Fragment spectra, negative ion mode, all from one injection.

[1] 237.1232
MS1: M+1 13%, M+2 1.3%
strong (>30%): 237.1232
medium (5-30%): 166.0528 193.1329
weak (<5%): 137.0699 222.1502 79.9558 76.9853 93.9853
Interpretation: Best ion formula, uncertain: C12H17N2O3-. This scan alone may not settle the call. Eluted at 27.8 min. CE 35.

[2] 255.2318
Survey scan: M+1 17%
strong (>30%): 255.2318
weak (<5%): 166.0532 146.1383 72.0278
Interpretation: Best ion formula, uncertain: C16H31O2-. Eluted at 28.0 min. CE 35.

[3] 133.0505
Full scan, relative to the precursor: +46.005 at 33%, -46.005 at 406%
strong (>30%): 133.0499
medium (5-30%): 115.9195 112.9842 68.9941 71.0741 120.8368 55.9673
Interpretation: Best ion formula, uncertain: C5H9O4-. This scan alone may not settle the call. Eluted at 27.6 min. CE 35.

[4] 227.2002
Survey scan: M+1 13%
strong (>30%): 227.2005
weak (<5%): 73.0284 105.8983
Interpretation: Best ion formula, uncertain: C14H27O2-. This scan alone may not settle the call. Eluted at 27.5 min. CE 35.

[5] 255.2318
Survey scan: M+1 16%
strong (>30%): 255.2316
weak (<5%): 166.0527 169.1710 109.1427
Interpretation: Best ion formula, uncertain: C16H31O2-. Eluted at 27.6 min. CE 35.

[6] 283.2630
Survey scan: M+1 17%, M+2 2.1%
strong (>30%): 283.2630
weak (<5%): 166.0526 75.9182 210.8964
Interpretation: Composition C18H35O2-; not identified further. Eluted at 27.8 min. CE 35.

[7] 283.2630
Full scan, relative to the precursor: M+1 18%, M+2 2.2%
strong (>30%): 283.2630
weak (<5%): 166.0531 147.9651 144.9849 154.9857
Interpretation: Composition C18H35O2-; not identified further. Eluted at 27.3 min. CE 35.

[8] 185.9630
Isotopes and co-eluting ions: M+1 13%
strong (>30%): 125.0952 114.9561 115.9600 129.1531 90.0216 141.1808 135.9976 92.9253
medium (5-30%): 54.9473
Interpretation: Likely inorganic or metal-containing ion. This scan alone may not settle the call. Eluted at 27.3 min. CE 35.

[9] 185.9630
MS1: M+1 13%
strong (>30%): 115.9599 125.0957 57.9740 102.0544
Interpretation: Likely inorganic or metal-containing ion. This scan alone may not settle the call. Eluted at 27.9 min. CE 35.

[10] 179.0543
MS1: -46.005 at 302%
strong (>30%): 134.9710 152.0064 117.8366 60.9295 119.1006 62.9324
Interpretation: Best ion formula, uncertain: C6H11O6-. This ion alone may not settle the call. Much of the strong signal is not assigned to this ion. Eluted at 27.6 min. CE 35.

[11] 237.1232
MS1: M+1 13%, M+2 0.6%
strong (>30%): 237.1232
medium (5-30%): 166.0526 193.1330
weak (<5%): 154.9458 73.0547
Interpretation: Best ion formula, uncertain: C12H17N2O3-. This scan alone may not settle the call. Eluted at 27.4 min. CE 35.

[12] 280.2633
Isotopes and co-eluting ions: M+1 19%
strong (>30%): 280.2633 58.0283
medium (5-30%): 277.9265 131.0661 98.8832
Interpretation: Best ion formula, uncertain: C18H34NO-. Eluted at 28.0 min. CE 35.

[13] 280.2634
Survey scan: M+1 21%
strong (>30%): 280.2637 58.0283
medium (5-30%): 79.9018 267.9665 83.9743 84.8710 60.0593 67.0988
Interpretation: Best ion formula, uncertain: C18H34NO-. Eluted at 27.6 min. CE 35.

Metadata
Source: Mus musculus
Mass spectrometer: Thermo Q Exactive Orbitrap
Genotype: wild type dam
Treatment: 13C-glucose infusion of dam for 3 hours
Health: normal pregnancy (euglycemic)
Time: embryonic day 12
Material: maternal serum
Sample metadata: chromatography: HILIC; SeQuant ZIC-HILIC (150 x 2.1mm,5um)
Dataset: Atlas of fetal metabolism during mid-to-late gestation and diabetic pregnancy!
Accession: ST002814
